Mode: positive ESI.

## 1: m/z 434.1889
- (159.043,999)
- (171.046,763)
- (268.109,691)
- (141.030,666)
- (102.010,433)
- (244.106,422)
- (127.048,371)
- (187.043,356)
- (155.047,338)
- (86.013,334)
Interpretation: No annotation. Observed at 78 s.

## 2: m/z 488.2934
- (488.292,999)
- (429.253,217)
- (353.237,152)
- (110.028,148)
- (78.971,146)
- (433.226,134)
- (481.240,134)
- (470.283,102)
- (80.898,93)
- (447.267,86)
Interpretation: Neutral losses: H2O to 470.283. Observed at 237 s.

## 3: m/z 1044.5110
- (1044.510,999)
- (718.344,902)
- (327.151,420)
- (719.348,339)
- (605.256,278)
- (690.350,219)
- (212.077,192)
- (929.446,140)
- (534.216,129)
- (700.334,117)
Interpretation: Best ion formula, uncertain: C53H66N13O10+. Observed at 179 s.

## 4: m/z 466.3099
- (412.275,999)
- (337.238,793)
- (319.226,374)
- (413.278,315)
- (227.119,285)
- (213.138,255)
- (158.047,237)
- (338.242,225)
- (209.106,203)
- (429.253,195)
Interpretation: Neutral losses: 3 H2O to 412.275. Observed at 236 s.

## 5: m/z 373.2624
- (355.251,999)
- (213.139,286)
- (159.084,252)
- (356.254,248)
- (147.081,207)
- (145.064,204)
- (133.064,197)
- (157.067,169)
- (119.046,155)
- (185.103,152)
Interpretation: Formula candidates: C21H33N4O2+ (score 0.09, explains 60%). Neutral losses: H2O to 355.251. Observed at 224 s.

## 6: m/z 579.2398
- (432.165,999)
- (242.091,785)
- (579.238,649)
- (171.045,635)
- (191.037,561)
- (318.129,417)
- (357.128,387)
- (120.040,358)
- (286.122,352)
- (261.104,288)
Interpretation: Unknown. Observed at 118 s.

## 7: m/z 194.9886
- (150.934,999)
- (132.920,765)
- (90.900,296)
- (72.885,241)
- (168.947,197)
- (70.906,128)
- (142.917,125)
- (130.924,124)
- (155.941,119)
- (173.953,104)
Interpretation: Reads as inorganic or metal-containing ion. Observed at 1 s.

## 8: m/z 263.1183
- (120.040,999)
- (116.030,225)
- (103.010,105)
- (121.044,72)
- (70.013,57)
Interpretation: Formula candidates: C9H19N4O3S+ (score 0.39, explains 91%). Observed at 146 s.

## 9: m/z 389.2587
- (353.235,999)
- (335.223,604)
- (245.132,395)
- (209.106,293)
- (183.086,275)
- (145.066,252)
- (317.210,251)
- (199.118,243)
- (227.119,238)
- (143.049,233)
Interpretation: Neutral losses: 2 H2O to 353.235. Observed at 240 s.

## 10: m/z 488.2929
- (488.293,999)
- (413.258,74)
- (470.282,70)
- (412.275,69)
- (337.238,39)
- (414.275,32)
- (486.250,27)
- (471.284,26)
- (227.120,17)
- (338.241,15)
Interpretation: Formula candidates: C30H38N3O3+ (score 0.64, explains 85%). Top candidate: [M+H]+ of C30H37N3O3. Assuming C30H38N3O3+: fragment formulas: 470.282 C30H36N3O2+, 413.258 C28H33N2O+, 412.275 C28H34N3+. Neutral losses: H2O to 470.282, C2H5NO2 to 413.258. Observed at 233 s.

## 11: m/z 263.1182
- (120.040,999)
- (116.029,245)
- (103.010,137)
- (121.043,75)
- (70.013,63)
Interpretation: Formula candidates: C9H19N4O3S+ (score 0.37, explains 91%). Observed at 141 s.

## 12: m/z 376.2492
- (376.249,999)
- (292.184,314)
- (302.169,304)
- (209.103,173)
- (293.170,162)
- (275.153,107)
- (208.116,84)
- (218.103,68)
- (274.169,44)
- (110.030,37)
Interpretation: Formula candidates: C22H34NO4+ (score 0.16, explains 40%). Observed at 270 s.

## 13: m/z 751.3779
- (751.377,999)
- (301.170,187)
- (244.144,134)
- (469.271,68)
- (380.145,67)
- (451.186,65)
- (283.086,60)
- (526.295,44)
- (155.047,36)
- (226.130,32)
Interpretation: Formula candidates: C36H55N4O13+ (score 0.11, explains 97%). Observed at 46 s.

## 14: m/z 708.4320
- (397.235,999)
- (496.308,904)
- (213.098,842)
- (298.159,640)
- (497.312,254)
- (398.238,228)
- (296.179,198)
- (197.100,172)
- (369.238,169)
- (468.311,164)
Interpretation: Formula candidates: C38H62NO11+ (score 0.23, explains 94%). Observed at 171 s.

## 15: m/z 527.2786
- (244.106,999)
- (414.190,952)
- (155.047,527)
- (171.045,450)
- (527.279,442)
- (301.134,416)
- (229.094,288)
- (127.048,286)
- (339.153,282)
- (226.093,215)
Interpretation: Unknown. Observed at 122 s.

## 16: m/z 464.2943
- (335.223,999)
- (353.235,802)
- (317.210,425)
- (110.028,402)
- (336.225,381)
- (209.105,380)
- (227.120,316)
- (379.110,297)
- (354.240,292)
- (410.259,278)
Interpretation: Neutral losses: 3 H2O to 410.259. Observed at 223 s.

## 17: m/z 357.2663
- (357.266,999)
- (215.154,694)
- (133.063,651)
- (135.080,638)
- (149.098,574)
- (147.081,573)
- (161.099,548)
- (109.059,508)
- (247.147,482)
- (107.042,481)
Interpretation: No confident match or formula. Observed at 279 s.

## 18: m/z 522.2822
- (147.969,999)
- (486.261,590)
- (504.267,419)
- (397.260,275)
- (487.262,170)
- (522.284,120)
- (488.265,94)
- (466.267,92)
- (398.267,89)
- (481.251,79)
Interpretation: Neutral losses: H2O to 504.267, 2 H2O to 486.261. Observed at 240 s.

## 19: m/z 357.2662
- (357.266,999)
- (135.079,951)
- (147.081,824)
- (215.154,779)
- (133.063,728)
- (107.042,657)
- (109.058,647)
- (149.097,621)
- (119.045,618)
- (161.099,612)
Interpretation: Unknown. Observed at 281 s.

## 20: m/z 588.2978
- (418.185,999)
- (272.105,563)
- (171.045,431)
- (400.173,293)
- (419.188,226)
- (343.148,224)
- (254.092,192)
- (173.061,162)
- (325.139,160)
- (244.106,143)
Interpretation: No confident match or formula. Observed at 104 s.

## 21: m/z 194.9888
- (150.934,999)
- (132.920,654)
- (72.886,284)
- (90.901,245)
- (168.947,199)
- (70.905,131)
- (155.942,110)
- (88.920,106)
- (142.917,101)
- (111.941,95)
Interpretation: Reads as inorganic or metal-containing ion. Observed at 5 s.

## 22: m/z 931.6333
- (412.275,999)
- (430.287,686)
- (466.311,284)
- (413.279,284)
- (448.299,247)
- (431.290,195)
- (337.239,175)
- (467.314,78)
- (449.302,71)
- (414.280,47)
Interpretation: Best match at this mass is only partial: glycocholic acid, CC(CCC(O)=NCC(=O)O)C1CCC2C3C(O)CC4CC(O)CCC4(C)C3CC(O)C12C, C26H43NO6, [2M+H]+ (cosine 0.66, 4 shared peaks). Observed at 232 s.

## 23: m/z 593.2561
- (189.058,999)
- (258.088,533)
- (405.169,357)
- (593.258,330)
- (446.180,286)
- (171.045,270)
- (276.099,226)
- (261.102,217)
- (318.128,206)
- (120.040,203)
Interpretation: Formula candidates: C25H41N2O14+ (score 0.09, explains 97%). Observed at 74 s.

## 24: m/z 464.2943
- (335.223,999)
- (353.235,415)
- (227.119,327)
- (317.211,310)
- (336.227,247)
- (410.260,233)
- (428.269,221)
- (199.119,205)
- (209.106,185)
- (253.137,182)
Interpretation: Formula candidates: C25H42N3O3S+ (score 0.18, explains 93%). Neutral losses: 2 H2O to 428.269, 3 H2O to 410.260. Observed at 220 s.

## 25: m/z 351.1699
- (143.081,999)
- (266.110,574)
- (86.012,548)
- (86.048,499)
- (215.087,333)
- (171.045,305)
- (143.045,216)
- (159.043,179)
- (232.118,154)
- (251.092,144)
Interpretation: Formula candidates: C21H23N2O3+ (score 0.11, explains 75%). Observed at 58 s.

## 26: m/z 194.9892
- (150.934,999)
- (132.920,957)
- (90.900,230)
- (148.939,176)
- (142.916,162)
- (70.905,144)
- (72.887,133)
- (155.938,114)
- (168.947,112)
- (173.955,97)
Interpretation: Reads as inorganic or metal-containing ion. Observed at 9 s.

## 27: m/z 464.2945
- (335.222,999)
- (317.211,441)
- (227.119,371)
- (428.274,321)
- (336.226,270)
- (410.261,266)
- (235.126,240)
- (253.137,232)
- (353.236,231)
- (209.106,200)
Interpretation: Neutral losses: 2 H2O to 428.274, 3 H2O to 410.261. Observed at 228 s.

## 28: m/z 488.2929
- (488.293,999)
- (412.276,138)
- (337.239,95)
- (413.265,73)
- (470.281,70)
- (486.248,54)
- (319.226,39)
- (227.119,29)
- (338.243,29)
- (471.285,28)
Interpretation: Formula candidates: C30H38N3O3+ (score 0.40, explains 87%). Neutral losses: H2O to 470.281. Observed at 231 s.

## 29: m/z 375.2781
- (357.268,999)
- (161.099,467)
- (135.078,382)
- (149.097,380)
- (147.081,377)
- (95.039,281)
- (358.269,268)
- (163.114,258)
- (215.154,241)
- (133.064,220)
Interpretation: Formula candidates: C18H39N4O2S+ (score 0.24, explains 70%). Neutral losses: H2O to 357.268. By mass alone: 149.097 C10H13O+. Observed at 278 s.

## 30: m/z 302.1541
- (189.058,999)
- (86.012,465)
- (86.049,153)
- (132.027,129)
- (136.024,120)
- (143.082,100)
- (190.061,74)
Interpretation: Formula candidates: C13H24N3O3S+ (score 0.14, explains 70%). Observed at 27 s.

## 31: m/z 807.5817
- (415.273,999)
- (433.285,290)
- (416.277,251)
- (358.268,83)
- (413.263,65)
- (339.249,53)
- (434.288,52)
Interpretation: Best ion formula, uncertain: C48H80NaO8+. A better scan would help confirm this. Observed at 278 s.

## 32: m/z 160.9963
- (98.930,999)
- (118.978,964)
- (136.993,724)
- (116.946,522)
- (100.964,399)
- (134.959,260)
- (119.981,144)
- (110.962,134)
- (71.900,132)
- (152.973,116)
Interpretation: Reads as inorganic or metal-containing ion. Observed at 16 s.

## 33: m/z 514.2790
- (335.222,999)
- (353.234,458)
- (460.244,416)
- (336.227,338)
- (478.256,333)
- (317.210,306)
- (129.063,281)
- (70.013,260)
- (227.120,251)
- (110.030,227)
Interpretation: Neutral losses: 2 H2O to 478.256, 3 H2O to 460.244. Observed at 208 s.

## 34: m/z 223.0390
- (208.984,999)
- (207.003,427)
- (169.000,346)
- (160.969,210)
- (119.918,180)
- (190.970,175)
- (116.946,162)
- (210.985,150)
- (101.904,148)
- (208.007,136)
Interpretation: Reads as inorganic or metal-containing ion. Observed at 243 s.

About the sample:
Sample origin: Xenorhabdus hominickii
MS platform: impact HD
Preparation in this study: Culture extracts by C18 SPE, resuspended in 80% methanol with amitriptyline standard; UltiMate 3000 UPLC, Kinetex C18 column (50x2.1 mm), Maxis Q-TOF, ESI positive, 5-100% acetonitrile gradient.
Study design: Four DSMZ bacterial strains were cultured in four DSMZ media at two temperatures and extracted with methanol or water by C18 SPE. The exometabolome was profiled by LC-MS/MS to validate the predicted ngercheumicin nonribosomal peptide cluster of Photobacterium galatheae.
Medium: DSMZ medium 514
Strain: DSM 17903
Setting: growth temperature 28 C
Extract: methanol
Study: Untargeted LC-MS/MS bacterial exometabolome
